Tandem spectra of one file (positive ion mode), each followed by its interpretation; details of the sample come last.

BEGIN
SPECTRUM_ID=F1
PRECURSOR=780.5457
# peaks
| 184.0733 | 100 | C5H15NO4P+
| 185.0768 | 3 |
| 597.4822 | 3 |
| 721.4724 | 4 | C41H70O8P+ (C3H9N lost)
| 722.4763 | 3 |
| 780.5485 | 10 | precursor
END
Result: Tentative composition C44H79NO8P+. A better scan would help confirm this. Retention time: 5.0 min.

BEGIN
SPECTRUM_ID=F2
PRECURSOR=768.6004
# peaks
| 105.0687 | 6 | C8H9+
| 162.9727 | 4 |
| 175.1480 | 4 |
| 184.0736 | 100 |
| 185.9925 | 4 |
| 233.8588 | 4 |
| 261.0065 | 3 |
| 335.1399 | 4 |
| 361.2653 | 3 |
| 427.2234 | 5 | C22H36O6P+
| 437.2655 | 4 | C21H42O7P+
| 480.1349 | 3 |
| 518.9477 | 4 |
| 585.3469 | 4 |
| 632.7593 | 3 |
| 710.0001 | 5 |
| 754.4425 | 4 |
| 766.5692 | 11 |
END
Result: C44H83NO7P+; most likely C44H82NO7P as [M+H]+. No structure assigned. A better scan would help confirm this. Retention time: 5.0 min.

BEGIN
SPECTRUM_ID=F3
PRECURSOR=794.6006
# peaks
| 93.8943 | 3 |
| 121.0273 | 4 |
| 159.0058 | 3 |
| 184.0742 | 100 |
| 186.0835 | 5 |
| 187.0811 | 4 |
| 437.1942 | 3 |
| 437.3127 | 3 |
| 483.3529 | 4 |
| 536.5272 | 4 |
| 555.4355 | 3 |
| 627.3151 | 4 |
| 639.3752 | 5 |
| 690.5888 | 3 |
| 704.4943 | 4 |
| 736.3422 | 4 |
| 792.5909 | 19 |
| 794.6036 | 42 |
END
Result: A weak lead: PC O-38:5, C46H84NO7P, [M+H]+. Retention time: 5.2 min.

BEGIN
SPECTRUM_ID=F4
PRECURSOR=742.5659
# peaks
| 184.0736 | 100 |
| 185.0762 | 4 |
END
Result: A weak lead: PC O-34:3, C42H80NO7P, [M+H]+. A better scan would help confirm this. Retention time: 5.5 min.

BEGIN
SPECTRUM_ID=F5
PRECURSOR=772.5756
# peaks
| 184.0733 | 100 | C5H15NO4P+
| 185.0770 | 9 |
| 186.0816 | 3 |
| 768.5923 | 15 |
| 769.5900 | 14 |
| 770.6041 | 4 |
| 772.5839 | 23 | precursor
END
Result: Tentative composition C43H83NO8P+. A better scan would help confirm this. Retention time: 5.7 min.

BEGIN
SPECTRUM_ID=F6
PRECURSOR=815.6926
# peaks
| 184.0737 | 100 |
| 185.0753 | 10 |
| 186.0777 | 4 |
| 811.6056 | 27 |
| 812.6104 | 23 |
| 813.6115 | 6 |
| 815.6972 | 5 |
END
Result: Tentative composition C47H96N2O6P+. A better scan would help confirm this. Retention time: 5.8 min.

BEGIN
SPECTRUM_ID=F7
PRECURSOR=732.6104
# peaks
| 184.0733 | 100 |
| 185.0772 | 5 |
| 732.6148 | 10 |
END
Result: Tentative composition C41H84N2O6P+. The selected precursor is its M+1 isotope peak. Retention time: 5.9 min.

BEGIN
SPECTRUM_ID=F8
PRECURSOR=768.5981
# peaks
| 184.0732 | 100 | C5H15NO4P+
| 185.0757 | 8 |
| 766.5775 | 4 |
| 768.5912 | 24 | precursor
END
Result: A weak lead: PC O-36:4, C44H82NO7P, [M+H]+. Retention time: 5.9 min.

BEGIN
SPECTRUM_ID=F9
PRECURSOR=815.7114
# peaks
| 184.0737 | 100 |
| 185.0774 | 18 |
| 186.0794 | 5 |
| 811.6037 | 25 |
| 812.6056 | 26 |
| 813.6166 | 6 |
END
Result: C47H96N2O6P+; most likely C47H95N2O6P as [M+H]+. No structure assigned. Retention time: 5.9 min.

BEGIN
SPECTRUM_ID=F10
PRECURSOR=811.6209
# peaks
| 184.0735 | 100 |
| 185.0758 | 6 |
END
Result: Tentative composition C46H88N2O7P+. Retention time: 6.1 min.

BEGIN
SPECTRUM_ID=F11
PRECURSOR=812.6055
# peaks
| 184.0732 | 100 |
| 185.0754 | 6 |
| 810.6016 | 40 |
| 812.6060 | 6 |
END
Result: A weak lead: PC 38:4, C46H84NO8P, [M+H]+. The selected precursor is its M+2 isotope peak. Retention time: 6.1 min.

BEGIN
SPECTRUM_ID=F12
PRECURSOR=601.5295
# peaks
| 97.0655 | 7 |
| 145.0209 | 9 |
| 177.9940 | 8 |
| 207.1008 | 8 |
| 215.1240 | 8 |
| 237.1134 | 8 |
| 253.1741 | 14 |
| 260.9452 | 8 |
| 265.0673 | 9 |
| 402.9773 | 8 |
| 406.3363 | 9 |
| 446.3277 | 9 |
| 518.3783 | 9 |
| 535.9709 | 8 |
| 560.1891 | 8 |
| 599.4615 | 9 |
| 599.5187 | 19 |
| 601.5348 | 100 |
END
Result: Candidate ion formulas, none certain: C36H74O4P+, score 0.11. Retention time: 6.5 min.

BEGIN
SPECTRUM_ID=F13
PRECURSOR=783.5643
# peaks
| 146.9814 | 43 |
| 150.1393 | 11 |
| 184.0742 | 94 |
| 205.1624 | 10 |
| 286.9137 | 11 |
| 467.2514 | 20 |
| 504.6993 | 11 |
| 577.5147 | 19 |
| 578.5052 | 11 |
| 599.4222 | 13 |
| 599.5039 | 33 |
| 600.5056 | 54 |
| 723.4922 | 69 | C41H72O8P+ (C2H8N2 lost)
| 724.5047 | 30 |
| 725.4866 | 13 | C39H70N2O8P+ (C4H10 lost)
| 779.6138 | 11 |
| 780.5474 | 11 |
| 783.5688 | 100 | precursor
END
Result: Tentative composition C43H80N2O8P+. Retention time: 7.0 min.

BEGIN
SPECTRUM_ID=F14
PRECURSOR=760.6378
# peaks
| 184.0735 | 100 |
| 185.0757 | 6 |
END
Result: A weak lead: SM 38:1;O2, C43H87N2O6P, [M+H]+. The selected precursor is its M+1 isotope peak. Retention time: 7.2 min.

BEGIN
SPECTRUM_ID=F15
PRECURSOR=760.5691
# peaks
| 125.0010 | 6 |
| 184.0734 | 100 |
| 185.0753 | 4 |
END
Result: A weak lead: PC 34:2, C42H80NO8P, [M+H]+. The selected precursor is its M+2 isotope peak. Retention time: 7.3 min.

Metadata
Organism: Homo sapiens
MS platform: maXis
Preparation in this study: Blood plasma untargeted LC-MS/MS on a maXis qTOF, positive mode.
Method: LC-MS/MS positive mode maXis
Time: 005 min after dosing
Clinical group: after antibiotics
Material: blood plasma
Treatment: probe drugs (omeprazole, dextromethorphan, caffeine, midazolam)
Data set: INN - Drug Metabolism Blood
Tags: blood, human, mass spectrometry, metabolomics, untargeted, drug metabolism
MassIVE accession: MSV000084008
